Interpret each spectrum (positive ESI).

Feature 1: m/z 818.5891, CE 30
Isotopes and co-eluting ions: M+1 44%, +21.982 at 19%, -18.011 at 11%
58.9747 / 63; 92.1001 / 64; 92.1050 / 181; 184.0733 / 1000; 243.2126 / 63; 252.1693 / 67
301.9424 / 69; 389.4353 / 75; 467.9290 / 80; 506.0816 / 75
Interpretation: Tentatively the lipid PC 36:2;O2 (C44H84NO10P, [M+H]+). Estimated probability 0.70. RT = 135 s.
Peak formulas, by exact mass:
184.0733 C5H15NO4P+

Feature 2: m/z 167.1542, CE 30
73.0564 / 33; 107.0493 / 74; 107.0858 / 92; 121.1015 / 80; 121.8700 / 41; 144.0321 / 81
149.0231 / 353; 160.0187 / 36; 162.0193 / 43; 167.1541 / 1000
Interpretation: Best ion formula, uncertain: C10H19N2+. The call may need more than this one scan. The spectrum may be mixed. RT = 120 s

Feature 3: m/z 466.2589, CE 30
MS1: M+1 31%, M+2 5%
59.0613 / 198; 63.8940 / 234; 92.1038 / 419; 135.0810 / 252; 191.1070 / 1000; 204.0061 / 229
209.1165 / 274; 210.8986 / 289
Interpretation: Likely formula C28H32O5 ([M+NH4]+, ion C28H36NO5+). Class: Benzene and substituted derivatives. This scan alone may not settle the call. Estimated probability 0.87. RT = 119 s.
Peak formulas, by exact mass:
135.0810 C9H11O+
191.1070 C12H15O2+
Chance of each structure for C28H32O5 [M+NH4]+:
CC(C)(c1ccc(OCC(O)COCc2ccccc2)cc1)c1ccc(OCC2CO2)cc1 (in silico) 16%
other 84%

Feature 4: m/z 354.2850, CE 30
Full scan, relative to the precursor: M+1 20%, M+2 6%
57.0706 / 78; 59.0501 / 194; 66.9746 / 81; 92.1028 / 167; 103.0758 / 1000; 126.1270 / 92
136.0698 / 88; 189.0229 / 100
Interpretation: Best ion formula, uncertain: C17H40NO6+. Class: Organooxygen compounds. Estimated probability 0.71. RT = 139 s.
Peak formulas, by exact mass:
57.0706 C4H9+
59.0501 C3H7O+
103.0758 C5H11O2+
Chance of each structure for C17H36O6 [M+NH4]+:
CCCCCCOCCOCCOCCOCCOCCOC 11%
1,7-bis[2-(2-methoxyethoxy)ethoxy]heptane, COCCOCCOCCCCCCCOCCOCCOC 3%
other 86%

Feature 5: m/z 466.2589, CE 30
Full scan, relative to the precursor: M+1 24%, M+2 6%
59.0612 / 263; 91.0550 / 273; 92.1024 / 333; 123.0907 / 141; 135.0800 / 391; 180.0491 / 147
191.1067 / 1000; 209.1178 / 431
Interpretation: Best ion formula, uncertain: C28H36NO5+. This scan alone may not settle the call. Estimated probability 0.79. RT = 139 s.
Peak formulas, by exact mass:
91.0550 C7H7+
135.0800 C9H11O+
191.1067 C12H15O2+
209.1178 C12H17O3+

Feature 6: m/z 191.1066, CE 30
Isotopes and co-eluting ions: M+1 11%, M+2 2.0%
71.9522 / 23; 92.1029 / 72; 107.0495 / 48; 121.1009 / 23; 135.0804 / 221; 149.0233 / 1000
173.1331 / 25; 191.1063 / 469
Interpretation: The ion is C12H15O2+. Another ion of the same compound would help confirm this. Some main peaks are unassigned, so the spectrum may be mixed. RT = 128 s

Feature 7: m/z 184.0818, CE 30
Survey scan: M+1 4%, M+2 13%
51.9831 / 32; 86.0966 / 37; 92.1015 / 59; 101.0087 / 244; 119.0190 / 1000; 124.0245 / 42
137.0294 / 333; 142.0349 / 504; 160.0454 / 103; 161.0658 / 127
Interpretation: Reads as magnesium adduct ion (MgC7H14NO3+). Estimated probability 0.67. RT = 134 s

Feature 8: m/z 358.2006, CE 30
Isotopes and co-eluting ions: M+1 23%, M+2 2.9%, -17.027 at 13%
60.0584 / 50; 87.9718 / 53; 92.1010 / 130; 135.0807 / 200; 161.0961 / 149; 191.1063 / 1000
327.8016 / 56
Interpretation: [M+NH4]+ of C21H24O4, probably Bisphenol A diglycidyl ether, CC(C)(c1ccc(OCC2CO2)cc1)c1ccc(OCC2CO2)cc1. Class: Benzene and substituted derivatives. This scan alone may not settle the call. Estimated probability 0.87. RT = 123 s.
Peak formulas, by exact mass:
135.0807 C9H11O+
161.0961 C11H13O+ (loss of C10H15NO3)
191.1063 C12H15O2+ (piece *C(C)(C)c1ccc(OCC2CO2)cc1)
Chance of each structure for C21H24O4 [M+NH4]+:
Bisphenol A diglycidyl ether, CC(C)(c1ccc(OCC2CO2)cc1)c1ccc(OCC2CO2)cc1 87%
other 13%

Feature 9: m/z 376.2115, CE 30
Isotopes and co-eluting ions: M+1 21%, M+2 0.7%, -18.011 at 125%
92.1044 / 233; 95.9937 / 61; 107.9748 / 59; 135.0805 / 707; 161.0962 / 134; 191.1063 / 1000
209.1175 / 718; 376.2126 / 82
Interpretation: [M+NH4]+ of C21H26O5, probably Bisphenol A (2,3-dihydroxypropyl) glycidyl ether, CC(C)(c1ccc(OCC(O)CO)cc1)c1ccc(OCC2CO2)cc1. Class: Benzene and substituted derivatives. Estimated probability 0.88. RT = 125 s.
Peak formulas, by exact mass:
135.0805 C9H11O+
161.0962 C11H13O+
191.1063 C12H15O2+ (piece *C(C)(C)c1ccc(OCC2CO2)cc1)
209.1175 C12H17O3+ (piece *C(C)(C)c1ccc(OCC(O)CO)cc1)
376.2126 C21H30NO5+ precursor
Chance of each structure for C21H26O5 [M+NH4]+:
Bisphenol A (2,3-dihydroxypropyl) glycidyl ether, CC(C)(c1ccc(OCC(O)CO)cc1)c1ccc(OCC2CO2)cc1 88%
other 12%

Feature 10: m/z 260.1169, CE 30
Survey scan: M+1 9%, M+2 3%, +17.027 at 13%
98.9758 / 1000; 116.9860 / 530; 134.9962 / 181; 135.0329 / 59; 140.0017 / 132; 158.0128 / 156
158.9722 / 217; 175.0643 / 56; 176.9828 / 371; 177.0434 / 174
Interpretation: Reads as calcium adduct ion (CaC10H22NO4+). Estimated probability 0.93. RT = 140 s

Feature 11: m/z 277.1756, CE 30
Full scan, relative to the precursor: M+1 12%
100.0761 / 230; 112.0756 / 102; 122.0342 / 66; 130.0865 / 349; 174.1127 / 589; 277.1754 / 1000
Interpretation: Best ion formula, uncertain: C12H25N2O5+. Estimated probability 0.81. RT = 140 s.
Peak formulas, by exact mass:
100.0761 C5H10NO+ (loss of C7H15NO4)
112.0756 C6H10NO+ (loss of C6H15NO4)
130.0865 C6H12NO2+ (loss of C6H13NO3)
174.1127 C8H16NO3+ (loss of C4H9NO2)
277.1754 C12H25N2O5+ precursor

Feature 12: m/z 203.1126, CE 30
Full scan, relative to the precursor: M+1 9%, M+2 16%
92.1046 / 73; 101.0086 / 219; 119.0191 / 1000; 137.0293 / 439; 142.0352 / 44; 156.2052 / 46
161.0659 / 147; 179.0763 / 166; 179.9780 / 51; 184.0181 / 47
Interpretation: Reads as magnesium adduct ion (MgC8H19O4+). Estimated probability 0.80. RT = 124 s

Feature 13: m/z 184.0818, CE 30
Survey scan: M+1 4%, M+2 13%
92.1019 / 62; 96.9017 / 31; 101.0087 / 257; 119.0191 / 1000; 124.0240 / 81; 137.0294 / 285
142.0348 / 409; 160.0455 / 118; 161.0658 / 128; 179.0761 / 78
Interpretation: Reads as magnesium adduct ion (MgC7H14NO3+). Estimated probability 0.67. RT = 126 s

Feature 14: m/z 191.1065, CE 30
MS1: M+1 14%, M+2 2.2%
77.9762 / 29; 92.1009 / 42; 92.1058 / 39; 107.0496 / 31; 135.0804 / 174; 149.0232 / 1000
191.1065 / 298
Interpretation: The ion is C12H15O2+. Another ion of the same compound would help confirm this. Some main peaks are unassigned, so the spectrum may be mixed. RT = 118 s

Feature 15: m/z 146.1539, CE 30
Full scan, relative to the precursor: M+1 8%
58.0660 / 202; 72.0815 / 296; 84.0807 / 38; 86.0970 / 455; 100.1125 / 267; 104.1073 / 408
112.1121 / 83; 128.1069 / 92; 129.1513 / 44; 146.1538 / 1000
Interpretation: Likely formula C8H19NO ([M+H]+, ion C8H20NO+). Class: Organonitrogen compounds. Estimated probability 0.87. RT = 118 s.
Peak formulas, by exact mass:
58.0660 C3H8N+ (loss of C5H12O)
72.0815 C4H10N+ (loss of C4H10O)
84.0807 C5H10N+ (loss of C3H10O)
86.0970 C5H12N+ (loss of C3H8O)
100.1125 C6H14N+ (loss of C2H6O)
104.1073 C5H14NO+ (loss of C3H6)
112.1121 C7H14N+ (loss of CH6O)
146.1538 C8H20NO+ precursor
Chance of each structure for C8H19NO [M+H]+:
N-ethyl-N-propylpropan-1-amine oxide, CCC[N+]([O-])(CC)CCC 31%
CCCC[N+](C)([O-])CCC (in silico) 6%
other 63%

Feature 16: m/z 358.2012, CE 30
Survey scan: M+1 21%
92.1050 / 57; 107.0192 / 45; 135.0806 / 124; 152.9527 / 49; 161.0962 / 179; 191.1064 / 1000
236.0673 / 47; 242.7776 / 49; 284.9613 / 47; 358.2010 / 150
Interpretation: [M+NH4]+ of C21H24O4, probably Bisphenol A diglycidyl ether, CC(C)(c1ccc(OCC2CO2)cc1)c1ccc(OCC2CO2)cc1. Class: Benzene and substituted derivatives. This scan alone may not settle the call. Estimated probability 0.87. RT = 132 s.
Peak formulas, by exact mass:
135.0806 C9H11O+
161.0962 C11H13O+ (loss of C10H15NO3)
191.1064 C12H15O2+ (piece *C(C)(C)c1ccc(OCC2CO2)cc1)
358.2010 C21H28NO4+ precursor
Chance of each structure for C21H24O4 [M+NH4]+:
Bisphenol A diglycidyl ether, CC(C)(c1ccc(OCC2CO2)cc1)c1ccc(OCC2CO2)cc1 87%
other 13%

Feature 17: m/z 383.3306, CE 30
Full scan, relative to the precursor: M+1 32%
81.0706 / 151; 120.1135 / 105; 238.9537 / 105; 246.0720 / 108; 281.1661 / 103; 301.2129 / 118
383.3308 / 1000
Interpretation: The ion is C27H43O+. This scan alone may not settle the call. RT = 126 s

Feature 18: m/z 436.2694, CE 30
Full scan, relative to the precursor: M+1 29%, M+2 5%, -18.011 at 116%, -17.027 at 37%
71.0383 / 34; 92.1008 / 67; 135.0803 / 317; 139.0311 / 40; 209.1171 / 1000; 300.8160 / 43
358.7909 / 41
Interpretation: [M+NH4]+ of C24H34O6, probably CC(C)OCC(O)COc1ccc(C(C)(C)c2ccc(OCC(O)CO)cc2)cc1. Class: Benzene and substituted derivatives. Estimated probability 0.77. RT = 133 s.
Peak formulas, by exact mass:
135.0803 C9H11O+
209.1171 C12H17O3+
Chance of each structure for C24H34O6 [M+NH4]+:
CC(C)OCC(O)COc1ccc(C(C)(C)c2ccc(OCC(O)CO)cc2)cc1 77%
other 23%

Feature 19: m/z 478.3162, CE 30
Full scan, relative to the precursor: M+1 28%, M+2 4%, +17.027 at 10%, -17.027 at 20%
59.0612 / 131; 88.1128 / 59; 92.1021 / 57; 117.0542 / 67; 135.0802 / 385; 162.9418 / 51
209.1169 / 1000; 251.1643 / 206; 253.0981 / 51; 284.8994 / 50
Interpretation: Tentatively CC(C)OCC(O)COc1ccc(C(C)(C)c2ccc(OCC(O)COC(C)C)cc2)cc1 or a related isomer (C27H40O6, [M+NH4]+). Estimated probability 0.51. RT = 131 s.
Peak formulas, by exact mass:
117.0542 C5H9O3+
135.0802 C9H11O+
209.1169 C12H17O3+
251.1643 C15H23O3+
Chance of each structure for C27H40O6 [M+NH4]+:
CC(C)OCC(O)COc1ccc(C(C)(C)c2ccc(OCC(O)COC(C)C)cc2)cc1 41%
other 59%

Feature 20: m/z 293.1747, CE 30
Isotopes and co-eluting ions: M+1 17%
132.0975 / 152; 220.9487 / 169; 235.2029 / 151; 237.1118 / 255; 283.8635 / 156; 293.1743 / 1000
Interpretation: Best ion formula, uncertain: C17H25O4+. RT = 138 s

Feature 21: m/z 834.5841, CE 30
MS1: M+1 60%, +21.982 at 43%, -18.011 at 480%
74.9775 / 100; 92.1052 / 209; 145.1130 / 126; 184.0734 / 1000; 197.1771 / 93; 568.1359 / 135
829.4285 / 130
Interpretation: Best ion formula, uncertain: C44H85NO11P+. Another ion of the same compound would help confirm this. Estimated probability 0.53. RT = 139 s.
Peak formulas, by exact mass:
184.0734 C5H15NO4P+

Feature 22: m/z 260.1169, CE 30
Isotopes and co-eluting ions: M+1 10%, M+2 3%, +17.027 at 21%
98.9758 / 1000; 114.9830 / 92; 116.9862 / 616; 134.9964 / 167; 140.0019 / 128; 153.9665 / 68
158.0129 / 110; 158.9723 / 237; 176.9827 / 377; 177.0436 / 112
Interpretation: Reads as calcium adduct ion (CaC10H22NO4+). Estimated probability 0.93. RT = 130 s

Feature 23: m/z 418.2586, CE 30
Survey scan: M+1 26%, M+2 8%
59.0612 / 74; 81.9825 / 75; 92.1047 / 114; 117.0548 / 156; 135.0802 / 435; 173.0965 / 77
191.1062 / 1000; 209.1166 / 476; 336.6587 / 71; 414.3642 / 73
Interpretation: The ion is C24H36NO5+. Another ion of the same compound would help confirm this. RT = 130 s

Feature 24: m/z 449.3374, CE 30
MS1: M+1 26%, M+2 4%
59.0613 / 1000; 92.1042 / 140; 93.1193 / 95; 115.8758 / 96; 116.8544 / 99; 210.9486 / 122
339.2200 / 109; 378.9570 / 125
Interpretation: Best ion formula, uncertain: C26H45N2O4+. Estimated probability 0.51. RT = 139 s.
Peak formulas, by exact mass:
59.0613 C2H7N2+

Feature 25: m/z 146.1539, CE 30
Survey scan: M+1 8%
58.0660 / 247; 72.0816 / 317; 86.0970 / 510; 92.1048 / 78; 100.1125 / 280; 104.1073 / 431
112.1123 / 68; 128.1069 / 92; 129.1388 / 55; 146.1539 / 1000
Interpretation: Likely formula C8H19NO ([M+H]+, ion C8H20NO+). Class: Organonitrogen compounds. Estimated probability 0.86. RT = 128 s.
Peak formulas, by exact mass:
58.0660 C3H8N+ (loss of C5H12O)
72.0816 C4H10N+ (loss of C4H10O)
86.0970 C5H12N+ (loss of C3H8O)
100.1125 C6H14N+ (loss of C2H6O)
104.1073 C5H14NO+ (loss of C3H6)
112.1123 C7H14N+ (loss of CH6O)
146.1539 C8H20NO+ precursor

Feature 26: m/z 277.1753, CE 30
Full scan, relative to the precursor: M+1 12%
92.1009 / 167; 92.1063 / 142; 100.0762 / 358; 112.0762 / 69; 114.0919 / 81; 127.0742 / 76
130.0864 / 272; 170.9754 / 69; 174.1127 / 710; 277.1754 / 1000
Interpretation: Best ion formula, uncertain: C12H25N2O5+. Estimated probability 0.81. RT = 122 s.
Peak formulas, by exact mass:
100.0762 C5H10NO+ (loss of C7H15NO4)
112.0762 C6H10NO+ (loss of C6H15NO4)
114.0919 C6H12NO+ (loss of C6H13NO4)
130.0864 C6H12NO2+ (loss of C6H13NO3)
174.1127 C8H16NO3+ (loss of C4H9NO2)
277.1754 C12H25N2O5+ precursor

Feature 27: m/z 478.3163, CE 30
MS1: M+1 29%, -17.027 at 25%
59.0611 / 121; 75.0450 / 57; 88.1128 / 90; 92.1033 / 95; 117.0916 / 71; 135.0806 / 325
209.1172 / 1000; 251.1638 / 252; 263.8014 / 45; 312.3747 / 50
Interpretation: Tentatively CC(C)OCC(O)COc1ccc(C(C)(C)c2ccc(OCC(O)COC(C)C)cc2)cc1 or a related isomer (C27H40O6, [M+NH4]+). Estimated probability 0.51. RT = 140 s.
Peak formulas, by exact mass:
75.0450 C3H7O2+
117.0916 C6H13O2+
135.0806 C9H11O+
209.1172 C12H17O3+
Chance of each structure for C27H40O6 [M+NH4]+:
CC(C)OCC(O)COc1ccc(C(C)(C)c2ccc(OCC(O)COC(C)C)cc2)cc1 41%
other 59%

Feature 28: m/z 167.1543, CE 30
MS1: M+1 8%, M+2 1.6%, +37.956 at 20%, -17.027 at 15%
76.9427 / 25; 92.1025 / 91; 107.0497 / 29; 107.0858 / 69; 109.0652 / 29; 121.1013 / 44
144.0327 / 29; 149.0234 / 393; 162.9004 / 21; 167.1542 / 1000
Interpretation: Best ion formula, uncertain: C10H19N2+. The call may need more than this one scan. RT = 138 s

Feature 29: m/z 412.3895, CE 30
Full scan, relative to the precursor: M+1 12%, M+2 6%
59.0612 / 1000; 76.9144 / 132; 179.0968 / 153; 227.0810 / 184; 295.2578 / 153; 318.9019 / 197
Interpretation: Candidate ion formulas, none certain: C24H50N3O2+ 0.14. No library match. RT = 137 s

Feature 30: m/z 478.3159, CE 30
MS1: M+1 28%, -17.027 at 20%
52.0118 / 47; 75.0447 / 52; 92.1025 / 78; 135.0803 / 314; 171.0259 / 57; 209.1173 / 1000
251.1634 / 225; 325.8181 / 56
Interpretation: [M+NH4]+ of C27H40O6; best candidate, uncertain: CC(C)OCC(O)COc1ccc(C(C)(C)c2ccc(OCC(O)COC(C)C)cc2)cc1. Class: Benzene and substituted derivatives. Estimated probability 0.60. RT = 122 s.
Peak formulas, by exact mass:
75.0447 C3H7O2+
135.0803 C9H11O+
209.1173 C12H17O3+
Chance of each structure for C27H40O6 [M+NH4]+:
CC(C)OCC(O)COc1ccc(C(C)(C)c2ccc(OCC(O)COC(C)C)cc2)cc1 60%
other 40%

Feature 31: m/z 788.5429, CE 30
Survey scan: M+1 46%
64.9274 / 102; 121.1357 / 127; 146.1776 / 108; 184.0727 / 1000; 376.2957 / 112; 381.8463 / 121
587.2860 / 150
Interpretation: Best ion formula, uncertain: C42H79NO10P+. Class: Glycerophospholipids. Estimated probability 0.88. RT = 128 s.
Peak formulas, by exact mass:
184.0727 C9H12O4+•

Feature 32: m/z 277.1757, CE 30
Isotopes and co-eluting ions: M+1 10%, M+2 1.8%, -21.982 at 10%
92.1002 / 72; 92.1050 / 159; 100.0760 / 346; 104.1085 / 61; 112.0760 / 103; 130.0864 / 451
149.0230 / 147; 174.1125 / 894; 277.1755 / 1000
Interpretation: Best ion formula, uncertain: C12H25N2O5+. Estimated probability 0.81. RT = 131 s.
Peak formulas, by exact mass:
100.0760 C5H10NO+ (loss of C7H15NO4)
112.0760 C6H10NO+ (loss of C6H15NO4)
130.0864 C6H12NO2+ (loss of C6H13NO3)
149.0230 C8H5O3+ (loss of C4H20N2O2)
174.1125 C8H16NO3+ (loss of C4H9NO2)
277.1755 C12H25N2O5+ precursor

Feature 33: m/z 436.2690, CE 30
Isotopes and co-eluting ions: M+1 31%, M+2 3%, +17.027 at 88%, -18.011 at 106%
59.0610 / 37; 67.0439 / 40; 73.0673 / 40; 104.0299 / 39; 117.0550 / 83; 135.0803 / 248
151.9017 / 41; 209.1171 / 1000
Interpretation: [M+NH4]+ of C24H34O6, probably CC(C)OCC(O)COc1ccc(C(C)(C)c2ccc(OCC(O)CO)cc2)cc1. Class: Benzene and substituted derivatives. Estimated probability 0.78. RT = 124 s.
Peak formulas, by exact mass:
117.0550 C5H9O3+
135.0803 C9H11O+
209.1171 C12H17O3+
Chance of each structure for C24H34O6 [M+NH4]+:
CC(C)OCC(O)COc1ccc(C(C)(C)c2ccc(OCC(O)CO)cc2)cc1 78%
other 22%

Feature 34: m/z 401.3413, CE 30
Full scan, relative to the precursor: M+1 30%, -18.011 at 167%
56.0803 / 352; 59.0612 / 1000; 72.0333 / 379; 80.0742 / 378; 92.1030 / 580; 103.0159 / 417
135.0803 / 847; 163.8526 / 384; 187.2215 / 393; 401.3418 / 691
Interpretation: The ion is C27H45O2+. This scan alone may not settle the call. RT = 131 s

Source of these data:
Sample origin: Homo sapiens
Instrument: Thermo Q Exactive Orbitrap
Sample metadata: material: cultured CD34+-derived reticulocytes; method: lipidomics, positive mode; extract: MeOH:MeCN:H2O (5:3:2)
Dataset: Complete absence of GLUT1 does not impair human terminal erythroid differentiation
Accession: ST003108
